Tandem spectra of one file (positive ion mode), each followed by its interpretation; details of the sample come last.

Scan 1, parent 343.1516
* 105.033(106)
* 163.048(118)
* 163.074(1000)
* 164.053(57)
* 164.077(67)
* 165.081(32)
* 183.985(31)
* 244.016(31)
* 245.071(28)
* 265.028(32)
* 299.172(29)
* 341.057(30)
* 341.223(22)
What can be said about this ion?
[M+H]+ of C20H22O5, probably Di(propylene glycol) dibenzoate, CC(COCC(C)OC(=O)c1ccccc1)OC(=O)c1ccccc1. This scan alone may not settle the call. Confidence 0.76. RT 50 s.
Assigned peaks: 105.033: C7H5O+ benzoyl; 163.074: C10H11O2+ (C10H12O3 lost)
Structure candidates for C20H22O5 [M+H]+, most likely first: Di(propylene glycol) dibenzoate, CC(COCC(C)OC(=O)c1ccccc1)OC(=O)c1ccccc1 0.76; 2-(2-benzoyloxypropoxy)propyl benzoate, CC(COC(=O)c1ccccc1)OCC(C)OC(=O)c1ccccc1 0.07; 3-(3-benzoyloxypropoxy)propyl benzoate, O=C(OCCCOCCCOC(=O)c1ccccc1)c1ccccc1 0.06; something else 0.11

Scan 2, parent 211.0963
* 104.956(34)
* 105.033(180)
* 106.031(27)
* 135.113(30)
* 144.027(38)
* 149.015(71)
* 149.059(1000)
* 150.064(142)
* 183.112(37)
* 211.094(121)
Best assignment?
[M+H]+ of C11H14O4, probably 2-(2-Hydroxyethoxy)ethyl benzoate, O=C(OCCOCCO)c1ccccc1. This scan alone may not settle the call. Confidence 0.77. RT 51 s.
Assigned peaks: 105.033: C7H5O+ benzoyl; 149.059: C9H9O2+ (C2H6O2 lost)
Structure candidates for C11H14O4 [M+H]+, most likely first: 2-(2-Hydroxyethoxy)ethyl benzoate, O=C(OCCOCCO)c1ccccc1 0.77; something else 0.23

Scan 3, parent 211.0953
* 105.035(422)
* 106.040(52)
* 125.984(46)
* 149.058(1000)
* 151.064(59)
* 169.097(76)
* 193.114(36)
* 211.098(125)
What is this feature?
[M+H]+ of C11H14O4, probably 2-(2-Hydroxyethoxy)ethyl benzoate, O=C(OCCOCCO)c1ccccc1. Confidence 0.74. RT 53 s.
Assigned peaks: 105.035: C7H5O+ benzoyl; 149.058: C9H9O2+ (C2H6O2 lost); 211.098: C11H15O4+ (precursor)
Structure candidates for C11H14O4 [M+H]+, most likely first: 2-(2-Hydroxyethoxy)ethyl benzoate, O=C(OCCOCCO)c1ccccc1 0.74; something else 0.26

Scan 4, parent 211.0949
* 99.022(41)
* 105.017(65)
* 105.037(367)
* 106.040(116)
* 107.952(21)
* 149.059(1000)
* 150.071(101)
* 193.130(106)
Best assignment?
[M+H]+ of C11H14O4, probably 2-(2-Hydroxyethoxy)ethyl benzoate, O=C(OCCOCCO)c1ccccc1. Likely class: Benzene and substituted derivatives. Confidence 0.80. RT 54 s.
Assigned peaks: 105.017: C3H5O4+ (C8H10 lost); 149.059: C9H9O2+ (C2H6O2 lost)
Structure candidates for C11H14O4 [M+H]+, most likely first: 2-(2-Hydroxyethoxy)ethyl benzoate, O=C(OCCOCCO)c1ccccc1 0.80; something else 0.20

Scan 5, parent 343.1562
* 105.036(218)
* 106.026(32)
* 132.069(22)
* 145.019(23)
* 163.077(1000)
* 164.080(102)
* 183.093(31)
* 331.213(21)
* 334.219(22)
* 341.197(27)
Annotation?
[M+H]+ of C20H22O5, probably Di(propylene glycol) dibenzoate, CC(COCC(C)OC(=O)c1ccccc1)OC(=O)c1ccccc1. This scan alone may not settle the call. Confidence 0.75. RT 55 s.
Assigned peaks: 163.077: C10H11O2+ (C10H12O3 lost)
Structure candidates for C20H22O5 [M+H]+, most likely first: Di(propylene glycol) dibenzoate, CC(COCC(C)OC(=O)c1ccccc1)OC(=O)c1ccccc1 0.75; 2-(2-benzoyloxypropoxy)propyl benzoate, CC(COC(=O)c1ccccc1)OCC(C)OC(=O)c1ccccc1 0.05; something else 0.20

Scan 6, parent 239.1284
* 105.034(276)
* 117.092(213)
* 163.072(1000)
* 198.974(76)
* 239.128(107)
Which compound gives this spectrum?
Composition C13H19O4+; not identified further. This scan alone may not settle the call. Some main peaks are unassigned, so the spectrum may be mixed. RT 55 s.

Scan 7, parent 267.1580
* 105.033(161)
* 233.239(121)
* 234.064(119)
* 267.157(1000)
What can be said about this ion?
Tentative composition C15H23O4+. RT 59 s.

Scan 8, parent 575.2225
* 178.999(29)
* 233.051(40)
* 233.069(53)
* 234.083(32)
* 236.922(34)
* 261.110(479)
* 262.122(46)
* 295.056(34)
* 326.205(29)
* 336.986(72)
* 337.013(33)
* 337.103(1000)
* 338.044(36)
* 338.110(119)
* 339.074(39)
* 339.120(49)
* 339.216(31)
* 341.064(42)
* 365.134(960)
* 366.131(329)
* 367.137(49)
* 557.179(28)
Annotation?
Ion C31H36NaO9+, likely [M+Na]+ of C31H36O9; structure open. Confidence 0.75. RT 65 s.
Assigned peaks: 337.103: C18H18NaO5+

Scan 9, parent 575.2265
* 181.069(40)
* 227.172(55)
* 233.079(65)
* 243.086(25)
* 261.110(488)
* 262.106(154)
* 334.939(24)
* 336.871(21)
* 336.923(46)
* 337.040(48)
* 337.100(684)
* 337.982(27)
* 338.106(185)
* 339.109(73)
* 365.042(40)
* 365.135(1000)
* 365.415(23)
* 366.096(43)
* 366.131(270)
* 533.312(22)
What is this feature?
Ion C31H36NaO9+, likely [M+Na]+ of C31H36O9; structure open. Confidence 0.77. RT 66 s.
Assigned peaks: 181.069: C6H13O6+

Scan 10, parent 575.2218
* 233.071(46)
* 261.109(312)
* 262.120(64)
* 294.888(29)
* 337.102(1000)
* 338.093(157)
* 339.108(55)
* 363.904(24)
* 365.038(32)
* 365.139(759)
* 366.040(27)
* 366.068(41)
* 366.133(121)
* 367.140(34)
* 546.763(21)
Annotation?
Ion C31H36NaO9+, likely [M+Na]+ of C31H36O9; structure open. Confidence 0.77. RT 68 s.
Assigned peaks: 261.109: C13H18NaO4+; 337.102: C18H18NaO5+

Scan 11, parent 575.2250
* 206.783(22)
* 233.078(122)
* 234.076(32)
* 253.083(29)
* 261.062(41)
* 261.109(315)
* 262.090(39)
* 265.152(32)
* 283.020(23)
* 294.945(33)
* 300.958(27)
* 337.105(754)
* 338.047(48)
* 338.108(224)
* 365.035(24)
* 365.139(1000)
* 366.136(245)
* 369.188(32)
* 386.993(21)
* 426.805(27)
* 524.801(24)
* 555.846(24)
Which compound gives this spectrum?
Ion C31H36NaO9+, likely [M+Na]+ of C31H36O9; structure open. Confidence 0.78. RT 75 s.
Assigned peaks: 233.078: C11H14NaO4+; 261.062: C10H13O8+

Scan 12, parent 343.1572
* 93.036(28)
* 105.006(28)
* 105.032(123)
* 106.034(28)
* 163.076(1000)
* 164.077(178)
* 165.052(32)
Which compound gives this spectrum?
Tentatively Di(propylene glycol) dibenzoate, CC(COCC(C)OC(=O)c1ccccc1)OC(=O)c1ccccc1 (C20H22O5, [M+H]+). Confidence 0.61. RT 84 s.
Assigned peaks: 105.032: C7H5O+; 163.076: C10H11O2+ (C10H12O3 lost)
Structure candidates for C20H22O5 [M+H]+, most likely first: Di(propylene glycol) dibenzoate, CC(COCC(C)OC(=O)c1ccccc1)OC(=O)c1ccccc1 0.61; 2-(2-benzoyloxypropoxy)propyl benzoate, CC(COC(=O)c1ccccc1)OCC(C)OC(=O)c1ccccc1 0.11; 3-(3-benzoyloxypropoxy)propyl benzoate, O=C(OCCCOCCCOC(=O)c1ccccc1)c1ccccc1 0.10; 2-(1-benzoyloxypropan-2-yloxy)propyl benzoate, CC(COC(=O)c1ccccc1)OC(C)COC(=O)c1ccccc1 0.09; something else 0.09

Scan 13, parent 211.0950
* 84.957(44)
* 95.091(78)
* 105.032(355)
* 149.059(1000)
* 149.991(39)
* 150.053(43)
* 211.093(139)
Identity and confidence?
[M+H]+ of C11H14O4, probably 2-(2-Hydroxyethoxy)ethyl benzoate, O=C(OCCOCCO)c1ccccc1. Confidence 0.81. RT 88 s.
Assigned peaks: 105.032: C7H5O+ benzoyl; 149.059: C9H9O2+ (C2H6O2 lost)
Structure candidates for C11H14O4 [M+H]+, most likely first: 2-(2-Hydroxyethoxy)ethyl benzoate, O=C(OCCOCCO)c1ccccc1 0.81; something else 0.19

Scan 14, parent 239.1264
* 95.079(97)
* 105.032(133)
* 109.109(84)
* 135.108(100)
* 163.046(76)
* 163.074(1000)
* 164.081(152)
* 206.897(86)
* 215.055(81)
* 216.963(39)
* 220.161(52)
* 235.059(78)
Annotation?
Ion C13H19O4+, likely [M+H]+ of C13H18O4; structure open. This scan alone may not settle the call. Confidence 0.93. RT 89 s.
Assigned peaks: 105.032: C7H5O+ (C6H14O3 lost); 163.074: C10H11O2+ (C3H8O2 lost)
Structure candidates for C13H18O4 [M+H]+, most likely first: 1-(2-hydroxypropoxy)propan-2-yl benzoate, CC(O)COCC(C)OC(=O)c1ccccc1 0.17; 1-(1-hydroxypropan-2-yloxy)propan-2-yl benzoate, CC(CO)OCC(C)OC(=O)c1ccccc1 0.08; 2-(2-hydroxypropoxy)propyl benzoate, CC(O)COC(C)COC(=O)c1ccccc1 0.08; 3-(3-hydroxypropoxy)propyl benzoate, O=C(OCCCOCCCO)c1ccccc1 0.05; 2-(1-hydroxypropan-2-yloxy)propyl benzoate, CC(CO)OC(C)COC(=O)c1ccccc1 0.04; something else 0.58

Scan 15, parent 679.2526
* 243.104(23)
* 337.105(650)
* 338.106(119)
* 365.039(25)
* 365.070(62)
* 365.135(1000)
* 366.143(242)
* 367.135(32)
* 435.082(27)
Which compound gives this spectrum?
Formula candidates: C33H43O15+ (95% of fragment height). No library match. RT 93 s.

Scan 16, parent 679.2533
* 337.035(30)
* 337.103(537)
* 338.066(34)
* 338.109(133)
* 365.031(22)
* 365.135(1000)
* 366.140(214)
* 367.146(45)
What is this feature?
Formula candidates: C33H43O15+ (95% of fragment height); C31H44NaO15+ (97% of fragment height); C40H39O10+ (95% of fragment height). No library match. RT 94 s.

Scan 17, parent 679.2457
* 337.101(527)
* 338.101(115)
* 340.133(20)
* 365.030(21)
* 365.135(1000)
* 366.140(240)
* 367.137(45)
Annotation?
Formula candidates: C29H43O18+ (95% of fragment height). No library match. RT 97 s.

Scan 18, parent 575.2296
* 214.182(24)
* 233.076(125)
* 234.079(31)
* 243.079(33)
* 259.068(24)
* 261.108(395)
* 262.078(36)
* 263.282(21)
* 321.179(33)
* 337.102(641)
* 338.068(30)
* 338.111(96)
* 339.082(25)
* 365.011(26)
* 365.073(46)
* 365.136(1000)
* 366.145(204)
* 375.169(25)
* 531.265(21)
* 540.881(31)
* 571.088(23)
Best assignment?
Ion C31H36NaO9+, likely [M+Na]+ of C31H36O9; structure open. Confidence 0.78. RT 105 s.
Assigned peaks: 233.076: C11H14NaO4+; 261.108: C13H18NaO4+; 337.102: C18H18NaO5+

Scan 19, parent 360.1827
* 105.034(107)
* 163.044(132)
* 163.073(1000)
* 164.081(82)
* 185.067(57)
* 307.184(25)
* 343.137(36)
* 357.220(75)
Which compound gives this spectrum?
Composition C20H26NO5+; not identified further. This scan alone may not settle the call. Some main peaks are unassigned, so the spectrum may be mixed. RT 119 s.

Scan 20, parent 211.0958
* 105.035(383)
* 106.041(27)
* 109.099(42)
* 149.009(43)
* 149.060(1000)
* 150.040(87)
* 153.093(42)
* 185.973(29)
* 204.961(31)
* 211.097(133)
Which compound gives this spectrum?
[M+H]+ of C11H14O4, probably 2-(2-Hydroxyethoxy)ethyl benzoate, O=C(OCCOCCO)c1ccccc1. Confidence 0.74. RT 123 s.
Assigned peaks: 105.035: C7H5O+ benzoyl; 149.060: C9H9O2+ (C2H6O2 lost); 153.093: C9H13O2+ (C2H2O2 lost); 211.097: C11H15O4+ (precursor)
Structure candidates for C11H14O4 [M+H]+, most likely first: 2-(2-Hydroxyethoxy)ethyl benzoate, O=C(OCCOCCO)c1ccccc1 0.74; something else 0.26

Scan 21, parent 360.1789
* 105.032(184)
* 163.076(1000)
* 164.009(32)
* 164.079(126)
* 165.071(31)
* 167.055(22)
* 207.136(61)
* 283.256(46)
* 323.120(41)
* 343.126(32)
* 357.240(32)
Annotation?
Tentatively Di(propylene glycol) dibenzoate, CC(COCC(C)OC(=O)c1ccccc1)OC(=O)c1ccccc1 (C20H22O5, [M+NH4]+). Likely class: Benzene and substituted derivatives. Confidence 0.61. RT 124 s.
Assigned peaks: 105.032: C7H5O+; 163.076: C10H11O2+ (C10H15NO3 lost); 207.136: C13H19O2+ (C7H7NO3 lost)
Structure candidates for C20H22O5 [M+NH4]+, most likely first: Di(propylene glycol) dibenzoate, CC(COCC(C)OC(=O)c1ccccc1)OC(=O)c1ccccc1 0.61; 2-(2-benzoyloxypropoxy)propyl benzoate, CC(COC(=O)c1ccccc1)OCC(C)OC(=O)c1ccccc1 0.14; 2-(1-benzoyloxypropan-2-yloxy)propyl benzoate, CC(COC(=O)c1ccccc1)OC(C)COC(=O)c1ccccc1 0.06; 3-(3-benzoyloxypropoxy)propyl benzoate, O=C(OCCCOCCCOC(=O)c1ccccc1)c1ccccc1 0.04; something else 0.15

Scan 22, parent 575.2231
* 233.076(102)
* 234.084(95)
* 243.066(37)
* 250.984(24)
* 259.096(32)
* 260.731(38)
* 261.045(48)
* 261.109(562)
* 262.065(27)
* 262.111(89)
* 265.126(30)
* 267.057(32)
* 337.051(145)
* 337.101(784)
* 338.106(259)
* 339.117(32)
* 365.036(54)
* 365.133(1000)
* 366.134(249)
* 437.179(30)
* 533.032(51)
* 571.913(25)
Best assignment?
Ion C31H36NaO9+, likely [M+Na]+ of C31H36O9; structure open. Confidence 0.78. RT 127 s.
Assigned peaks: 233.076: C11H14NaO4+; 261.109: C13H18NaO4+; 337.051: C13H14NaO9+; 337.101: C18H18NaO5+; 365.133: C20H22NaO5+

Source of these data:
MS platform: maXis
Method: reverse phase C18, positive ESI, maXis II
Run type: blank
Dataset: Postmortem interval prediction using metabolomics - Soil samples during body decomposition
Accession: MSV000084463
